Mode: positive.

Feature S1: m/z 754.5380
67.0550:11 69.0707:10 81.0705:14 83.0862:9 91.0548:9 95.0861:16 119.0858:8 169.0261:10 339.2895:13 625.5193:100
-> Best ion formula, uncertain: C42H77NO8P+. Retention time: 17.0 min.

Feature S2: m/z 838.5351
67.0550:31[C5H7+] 79.0549:33[C6H7+] 81.0705:26[C6H9+] 91.0547:48[C7H7+] 93.0704:33[C7H9+] 105.0702:28[C8H9+] 119.0857:25[C9H11+] 625.5190:42 697.5192:82 838.5378:100[C49H77NO8P+ precursor]
-> Composition C49H77NO8P+; not identified further. Likely class: Glycerophospholipids. Retention time: 17.0 min.

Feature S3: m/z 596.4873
57.0708:17[C4H9+] 71.0361:10 91.0580:14 221.1172:23[C13H17O3+] 231.1744:9[C16H23O+] 249.1850:26[C16H25O2+] 277.1794:19 323.2217:100[C19H31O4+] 476.0036:10 596.4883:15[C35H66NO6+ precursor]
-> Best ion formula, uncertain: C35H66NO6+. Retention time: 17.0 min.

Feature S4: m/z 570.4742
71.0617:15 71.0864:14[C5H11+] 89.0603:15 109.0652:43[C7H9O+] 181.0495:100[C9H9O4+] 199.0602:39[C9H11O5+] 239.0777:12 311.1854:38[C17H27O5+] 423.3108:23 553.4459:38
-> Likely formula C33H60O6 ([M+NH4]+, ion C33H64NO6+). Retention time: 17.0 min.
Possible structures for C33H60O6 [M+NH4]+ (probability): tris(2-ethylhexyl) cyclohexane-1,2,4-tricarboxylate, CCCCC(CC)COC(=O)C1CCC(C(=O)OCC(CC)CCCC)C(C(=O)OCC(CC)CCCC)C1 0.15; tris(2-ethylhexyl) cyclohexane-1,2,3-tricarboxylate, CCCCC(CC)COC(=O)C1CCCC(C(=O)OCC(CC)CCCC)C1C(=O)OCC(CC)CCCC 0.09; tris(2-ethylhexyl) cyclohexane-1,3,5-tricarboxylate, CCCCC(CC)COC(=O)C1CC(C(=O)OCC(CC)CCCC)CC(C(=O)OCC(CC)CCCC)C1 0.07; trioctyl cyclohexane-1,3,5-tricarboxylate, CCCCCCCCOC(=O)C1CC(C(=O)OCCCCCCCC)CC(C(=O)OCCCCCCCC)C1 0.06; tris(6-methylheptyl) cyclohexane-1,2,3-tricarboxylate, CC(C)CCCCCOC(=O)C1CCCC(C(=O)OCCCCCC(C)C)C1C(=O)OCCCCCC(C)C 0.05; not listed 0.58

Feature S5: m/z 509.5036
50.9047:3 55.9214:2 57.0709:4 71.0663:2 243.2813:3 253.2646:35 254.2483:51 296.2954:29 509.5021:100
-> Ranked ion formulas (unconfirmed): C32H65N2O2+ (score 0.79, explains 76%). If right, neutral C32H64N2O2, [M+H]+. Under C32H65N2O2+: main product ions: 296.2954 C19H38NO+, 254.2483 C16H32NO+, 253.2646 C16H33N2+, 243.2813 C15H35N2+, 57.0709 C4H9+. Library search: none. Retention time: 17.0 min.

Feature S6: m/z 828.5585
71.0863:15[C5H11+] 81.0705:12[C6H9+] 83.0862:9[C6H11+] 85.1018:10[C6H13+] 95.0860:15[C7H11+] 109.1015:10[C8H13+] 123.1171:5[C9H15+] 184.0734:17 551.5034:100[C35H67O4+] 828.5558:7[C41H83NO13P+ precursor]
-> Best ion formula, uncertain: C41H83NO13P+. Retention time: 17.1 min.

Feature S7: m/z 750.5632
86.0970:11[C5H12N+] 125.0000:4[C2H6O4P+] 184.0735:100 609.4877:11[C33H70O7P+] 750.5719:34[C40H81NO9P+ precursor]
-> Composition C40H81NO9P+; not identified further. Likely class: Glycerophospholipids. Retention time: 17.1 min.

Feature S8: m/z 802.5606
86.0970:17[C5H12N+] 125.0000:6[C2H6O4P+] 184.0734:100
-> Best ion formula, uncertain: C43H81NO10P+. Retention time: 17.1 min.

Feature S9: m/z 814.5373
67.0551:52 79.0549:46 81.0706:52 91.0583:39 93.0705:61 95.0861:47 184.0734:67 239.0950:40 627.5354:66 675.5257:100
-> Small ions: 95.0861 C7H11+, 93.0705 C7H9+, 81.0706 C6H9+, 79.0549 C6H7+, 67.0551 C5H7+. Formula: undetermined. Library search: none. Retention time: 17.1 min.

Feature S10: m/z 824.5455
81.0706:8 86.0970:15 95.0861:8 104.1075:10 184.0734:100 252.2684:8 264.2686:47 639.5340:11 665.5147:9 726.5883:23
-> Small ions: 104.1075 C5H14NO+, 95.0861 C7H11+, 86.0970 C5H12N+, 81.0706 C6H9+. Formula: undetermined. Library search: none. Retention time: 17.1 min.

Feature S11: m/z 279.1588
57.0707:13[C4H9+] 71.0016:17 149.0235:100[C8H5O3+]
-> [M+H]+ of C16H22O4; a weak lead is Diisobutyl phthalate, CC(C)COC(=O)c1ccccc1C(=O)OCC(C)C or something close to it. Likely class: Benzene and substituted derivatives. Retention time: 17.1 min.
Possible structures for C16H22O4 [M+H]+ (probability): Dibutyl phthalate, CCCCOC(=O)c1ccccc1C(=O)OCCCC 0.30; Diisobutyl phthalate, CC(C)COC(=O)c1ccccc1C(=O)OCC(C)C 0.19; MEHP, CCCCC(CC)COC(=O)c1ccccc1C(=O)O 0.07; Octyl hydrogen phthalate, CCCCCCCCOC(=O)c1ccccc1C(=O)O 0.03; not listed 0.41

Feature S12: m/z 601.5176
57.0708:9[C4H9+] 67.0551:11[C5H7+] 69.0707:8[C5H9+] 71.0863:7[C5H11+] 81.0706:14[C6H9+] 83.0862:8[C6H11+] 93.0704:8[C7H9+] 95.0861:16[C7H11+] 109.1016:7[C8H13+] 601.5186:100[C39H69O4+ precursor]
-> Likely formula C39H70O5 ([M+H-H2O]+, ion C39H69O4+). Likely class: Glycerolipids. Retention time: 17.1 min.

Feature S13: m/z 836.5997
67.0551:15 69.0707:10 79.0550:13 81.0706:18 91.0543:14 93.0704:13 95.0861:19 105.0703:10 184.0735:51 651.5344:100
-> Small ions: 105.0703 C8H9+, 95.0861 C7H11+, 93.0704 C7H9+, 91.0543 C7H7+, 81.0706 C6H9+, 79.0550 C6H7+, 69.0707 C5H9+, 67.0551 C5H7+. Formula: undetermined. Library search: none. Retention time: 17.1 min.

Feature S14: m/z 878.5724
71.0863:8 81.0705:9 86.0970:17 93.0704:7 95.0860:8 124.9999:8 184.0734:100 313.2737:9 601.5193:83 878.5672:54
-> Small ions: 95.0860 C7H11+, 93.0704 C7H9+, 86.0970 C5H12N+, 81.0705 C6H9+, 71.0863 C5H11+. Formula: undetermined. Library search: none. Retention time: 17.1 min.

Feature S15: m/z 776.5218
67.0551:7[C5H7+] 79.0549:6[C6H7+] 81.0705:7[C6H9+] 86.0971:13[C5H12N+] 95.0859:7[C7H11+] 124.9999:6[C2H6O4P+] 184.0734:100 185.0769:10 264.2683:8 637.5114:15
-> Likely formula C44H74NO8P ([M+H]+, ion C44H75NO8P+). Likely class: Glycerophospholipids. This scan alone may not settle the call. Retention time: 17.1 min.

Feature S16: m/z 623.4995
57.0708:10[C4H9+] 67.0550:17[C5H7+] 71.0863:8[C5H11+] 79.0549:11[C6H7+] 81.0705:18[C6H9+] 91.0547:14[C7H7+] 93.0704:11[C7H9+] 95.0860:18[C7H11+] 105.0702:8[C8H9+] 623.5035:100[C41H67O4+ precursor]
-> Best ion formula, uncertain: C41H67O4+. Retention time: 17.1 min.

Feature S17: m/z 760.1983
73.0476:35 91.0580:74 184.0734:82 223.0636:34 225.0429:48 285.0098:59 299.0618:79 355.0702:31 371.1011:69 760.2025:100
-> Formula: undetermined. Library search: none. Retention time: 17.1 min.

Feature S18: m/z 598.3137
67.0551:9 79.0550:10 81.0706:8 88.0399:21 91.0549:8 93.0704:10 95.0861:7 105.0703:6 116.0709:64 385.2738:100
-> Ranked ion formulas (unconfirmed): C30H49NO9P+ (score 0.59, explains 100%). If right, neutral C30H48NO9P, [M+H]+. Under C30H49NO9P+: main product ions: 116.0709 C5H10NO2+, 105.0703 C8H9+, 95.0861 C7H11+, 93.0704 C7H9+, 91.0549 C7H7+, 88.0399 C3H6NO2+, 81.0706 C6H9+, 79.0550 C6H7+, 67.0551 C5H7+. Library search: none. Retention time: 17.1 min.

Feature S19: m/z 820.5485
88.0399:46[C3H6NO2+] 100.0397:6[C4H6NO2+] 116.0709:100[C5H10NO2+] 184.0732:9 338.3053:19[C21H40NO2+] 385.2736:10[C18H42O6P+] 607.5084:18
-> A weak lead: PS O-40:7, C46H78NO9P, [M+H]+. Retention time: 17.1 min.

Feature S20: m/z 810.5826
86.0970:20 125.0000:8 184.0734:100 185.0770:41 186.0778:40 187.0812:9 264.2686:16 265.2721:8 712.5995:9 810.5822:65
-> Small ions: 86.0970 C5H12N+. Formula: undetermined. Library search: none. Retention time: 17.1 min.

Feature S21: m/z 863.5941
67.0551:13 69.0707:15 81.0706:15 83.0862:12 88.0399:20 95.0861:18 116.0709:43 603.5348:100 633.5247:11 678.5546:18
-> Small ions: 116.0709 C5H10NO2+, 95.0861 C7H11+, 88.0399 C3H6NO2+, 83.0862 C6H11+, 81.0706 C6H9+, 69.0707 C5H9+, 67.0551 C5H7+. Formula: undetermined. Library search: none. Retention time: 17.2 min.

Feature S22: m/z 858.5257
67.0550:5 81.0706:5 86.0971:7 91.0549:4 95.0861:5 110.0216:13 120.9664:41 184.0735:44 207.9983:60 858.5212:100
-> Small ions: 95.0861 C7H11+, 91.0549 C7H7+, 86.0971 C5H12N+, 81.0706 C6H9+, 67.0550 C5H7+. Formula: undetermined. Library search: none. Retention time: 17.2 min.

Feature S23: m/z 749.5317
57.0708:14[C4H9+] 69.0707:10[C5H9+] 71.0863:11[C5H11+] 81.0706:11[C6H9+] 83.0862:10[C6H11+] 95.0861:15[C7H11+] 109.1016:8[C8H13+] 184.0735:10 577.5197:8[C37H69O4+] 578.5228:100
-> Likely formula C40H77O10P ([M+H]+, ion C40H78O10P+). Likely class: Glycerophospholipids. Retention time: 17.2 min.

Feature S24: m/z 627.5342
57.0708:19[C4H9+] 67.0550:12[C5H7+] 71.0863:15[C5H11+] 81.0705:15[C6H9+] 85.1018:10[C6H13+] 91.0547:14[C7H7+] 95.0860:18[C7H11+] 119.0857:10[C9H11+] 341.3049:9 627.5349:100[C41H71O4+ precursor]
-> Best ion formula, uncertain: C41H71O4+. Retention time: 17.2 min.

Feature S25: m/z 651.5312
57.0707:18[C4H9+] 67.0550:16[C5H7+] 71.0862:15[C5H11+] 79.0548:14[C6H7+] 81.0704:15[C6H9+] 85.1017:10[C6H13+] 91.0547:18[C7H7+] 93.0703:12[C7H9+] 95.0859:17[C7H11+] 651.5344:100[C43H71O4+ precursor]
-> Best ion formula, uncertain: C43H71O4+. Retention time: 17.2 min.

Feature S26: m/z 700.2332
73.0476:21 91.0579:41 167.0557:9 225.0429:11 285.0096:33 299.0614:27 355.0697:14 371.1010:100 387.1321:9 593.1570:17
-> Likely siloxane background ion. Retention time: 17.2 min.

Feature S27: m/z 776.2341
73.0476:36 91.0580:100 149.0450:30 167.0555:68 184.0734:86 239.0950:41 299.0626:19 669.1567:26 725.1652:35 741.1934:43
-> Formula: undetermined. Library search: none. Retention time: 17.3 min.

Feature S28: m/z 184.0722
60.0816:8[C3H10N+] 86.0970:33[C5H12N+ loss of H3PO4] 125.0000:19[C2H6O4P+ loss of C3H9N] 184.0735:100
-> Composition C5H15NO4P+; not identified further. Retention time: 17.3 min.
Possible structures for C5H14NO4P [M]+ (probability): Phosphocholine, C[N+](C)(C)CCOP(=O)([O-])O 0.48; not listed 0.52

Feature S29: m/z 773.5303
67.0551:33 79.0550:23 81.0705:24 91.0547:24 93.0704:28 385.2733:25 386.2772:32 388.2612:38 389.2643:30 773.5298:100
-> Small ions: 93.0704 C7H9+, 91.0547 C7H7+, 81.0705 C6H9+, 79.0550 C6H7+, 67.0551 C5H7+. Possible markers: 91.0547 (benzyl or tropylium). Formula: undetermined. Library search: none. Retention time: 17.3 min.

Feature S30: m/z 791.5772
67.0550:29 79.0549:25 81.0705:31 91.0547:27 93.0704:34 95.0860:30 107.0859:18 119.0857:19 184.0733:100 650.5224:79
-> Small ions: 119.0857 C9H11+, 107.0859 C8H11+, 95.0860 C7H11+, 93.0704 C7H9+, 91.0547 C7H7+, 81.0705 C6H9+, 79.0549 C6H7+, 67.0550 C5H7+. Possible markers: 91.0547 (benzyl or tropylium). Formula: undetermined. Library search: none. Retention time: 17.3 min.

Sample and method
Sample origin: Mus musculus
Instrument: Q Exactive
Genotype: wild type
Material: whole brain
Extract: chloroform lipid extract, 3x diluted
Method: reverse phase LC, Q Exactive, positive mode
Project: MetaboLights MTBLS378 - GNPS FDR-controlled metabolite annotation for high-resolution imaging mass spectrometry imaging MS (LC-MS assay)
